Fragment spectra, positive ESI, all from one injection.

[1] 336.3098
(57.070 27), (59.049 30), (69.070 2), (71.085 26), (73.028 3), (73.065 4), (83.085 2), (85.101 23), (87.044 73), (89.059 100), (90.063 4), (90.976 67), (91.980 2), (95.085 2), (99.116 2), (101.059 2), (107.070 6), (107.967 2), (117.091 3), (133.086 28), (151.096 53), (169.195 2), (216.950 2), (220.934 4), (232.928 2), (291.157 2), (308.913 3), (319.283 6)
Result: Likely Triethylene Glycol Monododecyl Ether, CCCCCCCCCCCCOCCOCCOCCO or a close isomer (C18H38O4, [M+NH4]+). Class: Organooxygen compounds. It comes off at 6.3 min.
Possible structures for C18H38O4 [M+NH4]+ (probability): Triethylene Glycol Monododecyl Ether, CCCCCCCCCCCCOCCOCCOCCO, p=49%; something else, p=51%
Peaks: 57.070: C4H9+; 59.049: C3H7O+; 71.085: C5H11+; 85.101: C6H13+; 87.044: C4H7O2+; 107.070: C4H11O3+; 151.096: C6H15O4+; 319.283: C18H39O4+ loss of NH3

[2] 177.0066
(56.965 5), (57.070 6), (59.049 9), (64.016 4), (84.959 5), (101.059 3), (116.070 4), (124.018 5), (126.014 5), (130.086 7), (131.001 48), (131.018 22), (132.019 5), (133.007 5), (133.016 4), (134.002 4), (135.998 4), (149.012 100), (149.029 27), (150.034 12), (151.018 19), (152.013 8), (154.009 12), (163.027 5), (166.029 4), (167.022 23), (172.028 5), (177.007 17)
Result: Likely calcium adduct ion: CaC5H8NO2Na+. It comes off at 6.3 min.

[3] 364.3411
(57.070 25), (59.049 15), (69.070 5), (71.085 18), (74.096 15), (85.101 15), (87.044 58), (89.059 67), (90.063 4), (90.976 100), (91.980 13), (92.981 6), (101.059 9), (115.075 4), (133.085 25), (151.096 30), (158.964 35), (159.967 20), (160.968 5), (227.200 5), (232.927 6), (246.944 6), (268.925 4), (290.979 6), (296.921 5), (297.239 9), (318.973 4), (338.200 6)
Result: Tentative composition C20H46NO4+. This scan alone may not settle the call. It comes off at 6.3 min.
Peaks: 57.070: C4H9+; 59.049: C3H7O+; 69.070: C5H9+; 71.085: C5H11+; 85.101: C6H13+; 87.044: C4H7O2+; 101.059: C5H9O2+; 151.096: C6H15O4+

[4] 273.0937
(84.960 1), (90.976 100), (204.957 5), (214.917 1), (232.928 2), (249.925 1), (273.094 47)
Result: Tentative composition C10H18NaO7+. This ion alone may not settle the call. Some main peaks are unassigned, so the spectrum may be mixed. It comes off at 6.3 min.

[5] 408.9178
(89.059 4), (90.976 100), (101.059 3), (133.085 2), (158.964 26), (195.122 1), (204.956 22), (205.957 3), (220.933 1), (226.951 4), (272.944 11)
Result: Likely inorganic or metal-containing ion. It comes off at 6.4 min.

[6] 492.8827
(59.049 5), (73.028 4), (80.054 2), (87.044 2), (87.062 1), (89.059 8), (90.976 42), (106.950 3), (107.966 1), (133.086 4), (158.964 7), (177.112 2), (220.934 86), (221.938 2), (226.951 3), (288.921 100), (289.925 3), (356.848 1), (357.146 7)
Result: Likely inorganic or metal-containing ion. It comes off at 6.3 min.

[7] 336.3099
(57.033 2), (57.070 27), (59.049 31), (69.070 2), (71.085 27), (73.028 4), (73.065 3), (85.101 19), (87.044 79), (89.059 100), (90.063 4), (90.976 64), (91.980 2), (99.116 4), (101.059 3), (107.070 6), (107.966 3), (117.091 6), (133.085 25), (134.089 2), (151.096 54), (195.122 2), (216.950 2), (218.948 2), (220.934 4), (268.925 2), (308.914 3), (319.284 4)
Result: Likely Triethylene Glycol Monododecyl Ether, CCCCCCCCCCCCOCCOCCOCCO or a close isomer (C18H38O4, [M+NH4]+). It comes off at 6.4 min.
Possible structures for C18H38O4 [M+NH4]+ (probability): Triethylene Glycol Monododecyl Ether, CCCCCCCCCCCCOCCOCCOCCO, p=49%; something else, p=51%
Peaks: 57.070: C4H9+; 59.049: C3H7O+; 71.085: C5H11+; 73.028: C3H5O2+; 85.101: C6H13+; 87.044: C4H7O2+; 107.070: C4H11O3+; 117.091: C6H13O2+; 151.096: C6H15O4+; 319.284: C18H39O4+ loss of NH3

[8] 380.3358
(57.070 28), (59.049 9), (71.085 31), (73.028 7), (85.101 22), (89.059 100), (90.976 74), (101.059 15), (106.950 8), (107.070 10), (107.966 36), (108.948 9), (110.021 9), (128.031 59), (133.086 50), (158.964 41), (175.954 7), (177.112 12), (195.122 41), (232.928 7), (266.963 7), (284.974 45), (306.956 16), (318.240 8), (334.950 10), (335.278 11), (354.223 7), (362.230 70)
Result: Likely 3,6,9,12-Tetraoxatetracosan-1-ol, CCCCCCCCCCCCOCCOCCOCCOCCO or a close isomer (C20H42O5, [M+NH4]+). It comes off at 6.3 min.

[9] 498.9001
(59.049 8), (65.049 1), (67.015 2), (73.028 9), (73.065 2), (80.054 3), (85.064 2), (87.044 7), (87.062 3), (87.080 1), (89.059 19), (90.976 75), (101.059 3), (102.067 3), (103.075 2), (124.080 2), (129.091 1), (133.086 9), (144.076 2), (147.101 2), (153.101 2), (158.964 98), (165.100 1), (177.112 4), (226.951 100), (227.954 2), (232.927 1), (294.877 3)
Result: Likely salt cluster ion: C7H3O10F6Na6+. It comes off at 6.3 min.

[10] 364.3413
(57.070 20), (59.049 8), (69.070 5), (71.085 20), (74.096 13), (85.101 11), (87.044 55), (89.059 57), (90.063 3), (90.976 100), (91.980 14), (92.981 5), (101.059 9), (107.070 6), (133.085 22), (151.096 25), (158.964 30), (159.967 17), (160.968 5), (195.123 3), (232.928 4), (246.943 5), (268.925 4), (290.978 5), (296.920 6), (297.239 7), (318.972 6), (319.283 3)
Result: Tentative composition C20H46NO4+. This scan alone may not settle the call. It comes off at 6.4 min.
Peaks: 57.070: C4H9+; 59.049: C3H7O+; 69.070: C5H9+; 71.085: C5H11+; 85.101: C6H13+; 87.044: C4H7O2+; 101.059: C5H9O2+; 107.070: C4H11O3+; 151.096: C6H15O4+

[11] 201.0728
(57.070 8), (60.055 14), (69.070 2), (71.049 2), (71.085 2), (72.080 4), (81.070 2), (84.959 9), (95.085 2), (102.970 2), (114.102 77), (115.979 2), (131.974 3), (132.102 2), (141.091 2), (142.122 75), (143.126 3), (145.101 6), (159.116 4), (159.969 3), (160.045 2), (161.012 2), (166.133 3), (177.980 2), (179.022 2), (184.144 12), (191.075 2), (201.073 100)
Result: By mass alone: 57.070 C4H9+. Formula: undetermined. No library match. It comes off at 6.3 min.

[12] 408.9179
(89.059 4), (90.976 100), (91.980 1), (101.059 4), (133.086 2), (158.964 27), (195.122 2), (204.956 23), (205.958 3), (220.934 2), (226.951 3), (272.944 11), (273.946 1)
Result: Likely inorganic or metal-containing ion. It comes off at 6.4 min.

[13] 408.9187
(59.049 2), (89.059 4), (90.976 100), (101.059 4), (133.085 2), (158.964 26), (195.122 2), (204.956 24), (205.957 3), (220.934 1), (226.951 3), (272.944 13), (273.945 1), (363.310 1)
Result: Likely inorganic or metal-containing ion. It comes off at 6.3 min.

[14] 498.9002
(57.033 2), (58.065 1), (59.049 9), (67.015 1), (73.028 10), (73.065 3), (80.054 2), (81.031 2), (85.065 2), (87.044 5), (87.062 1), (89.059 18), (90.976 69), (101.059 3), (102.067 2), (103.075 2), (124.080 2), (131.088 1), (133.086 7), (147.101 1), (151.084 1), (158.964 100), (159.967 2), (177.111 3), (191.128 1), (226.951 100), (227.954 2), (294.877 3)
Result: Likely salt cluster ion: C7H3O10F6Na6+. It comes off at 6.4 min.

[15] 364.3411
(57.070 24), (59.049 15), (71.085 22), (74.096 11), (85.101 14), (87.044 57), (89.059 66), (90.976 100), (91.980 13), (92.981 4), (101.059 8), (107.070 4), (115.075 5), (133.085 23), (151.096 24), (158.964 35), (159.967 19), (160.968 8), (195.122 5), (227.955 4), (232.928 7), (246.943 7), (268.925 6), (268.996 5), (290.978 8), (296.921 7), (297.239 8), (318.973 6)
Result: Tentative composition C20H46NO4+. This scan alone may not settle the call. It comes off at 6.3 min.
Peaks: 57.070: C4H9+; 59.049: C3H7O+; 71.085: C5H11+; 85.101: C6H13+; 87.044: C4H7O2+; 101.059: C5H9O2+; 107.070: C4H11O3+; 115.075: C6H11O2+; 151.096: C6H15O4+

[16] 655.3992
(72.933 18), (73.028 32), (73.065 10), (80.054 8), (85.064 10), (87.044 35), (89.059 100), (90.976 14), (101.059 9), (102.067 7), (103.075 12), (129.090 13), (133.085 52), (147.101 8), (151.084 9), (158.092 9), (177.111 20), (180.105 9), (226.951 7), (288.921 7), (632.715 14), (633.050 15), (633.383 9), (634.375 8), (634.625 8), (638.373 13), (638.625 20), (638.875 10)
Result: Losses from the precursor: NH3 to 638.373. By mass alone: 158.092 C6H12N3O2+, 147.101 C7H15O3+, 129.090 C7H13O2+, 103.075 C5H11O2+, 101.059 C5H9O2+, 89.059 C4H9O2+, 87.044 C4H7O2+, 85.064 C5H9O+, 73.065 C4H9O+, 73.028 C3H5O2+. Candidate ion formulas, none certain: C30H59N2O13+ (62% of fragment height). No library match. It comes off at 6.3 min.

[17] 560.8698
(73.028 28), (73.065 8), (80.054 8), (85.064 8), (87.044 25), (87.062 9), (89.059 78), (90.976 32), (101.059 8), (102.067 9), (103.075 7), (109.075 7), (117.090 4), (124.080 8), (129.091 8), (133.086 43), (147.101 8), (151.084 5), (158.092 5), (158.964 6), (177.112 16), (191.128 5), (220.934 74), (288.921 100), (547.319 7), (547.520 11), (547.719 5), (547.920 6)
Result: By mass alone: 158.092 C6H12N3O2+, 147.101 C7H15O3+, 129.091 C7H13O2+, 103.075 C5H11O2+, 101.059 C5H9O2+, 89.059 C4H9O2+, 87.044 C4H7O2+, 85.064 C5H9O+, 73.065 C4H9O+, 73.028 C3H5O2+. Formula: undetermined. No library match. It comes off at 6.4 min.

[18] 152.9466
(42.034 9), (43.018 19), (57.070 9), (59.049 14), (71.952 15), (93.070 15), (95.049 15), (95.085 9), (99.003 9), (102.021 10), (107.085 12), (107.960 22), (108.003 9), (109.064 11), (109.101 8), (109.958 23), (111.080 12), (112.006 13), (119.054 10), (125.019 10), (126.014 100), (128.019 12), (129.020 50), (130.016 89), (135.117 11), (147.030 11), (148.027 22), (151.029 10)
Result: Formula: undetermined. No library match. It comes off at 6.3 min.

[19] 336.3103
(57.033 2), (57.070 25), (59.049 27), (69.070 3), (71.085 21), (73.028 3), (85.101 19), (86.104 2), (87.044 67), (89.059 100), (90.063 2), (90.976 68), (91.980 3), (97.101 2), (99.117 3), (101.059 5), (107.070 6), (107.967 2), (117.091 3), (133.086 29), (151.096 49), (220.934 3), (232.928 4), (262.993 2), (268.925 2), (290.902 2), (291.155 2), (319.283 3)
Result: Likely Triethylene Glycol Monododecyl Ether, CCCCCCCCCCCCOCCOCCOCCO or a close isomer (C18H38O4, [M+NH4]+). It comes off at 6.3 min.
Possible structures for C18H38O4 [M+NH4]+ (probability): Triethylene Glycol Monododecyl Ether, CCCCCCCCCCCCOCCOCCOCCO, p=49%; something else, p=51%
Peaks: 57.070: C4H9+; 59.049: C3H7O+; 71.085: C5H11+; 85.101: C6H13+; 87.044: C4H7O2+; 101.059: C5H9O2+; 107.070: C4H11O3+; 151.096: C6H15O4+

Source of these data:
Organism or sample type: Archangium primigenium
Mass spectrometer: Orbitrap Fusion
Method: Orbitrap Fusion
Study: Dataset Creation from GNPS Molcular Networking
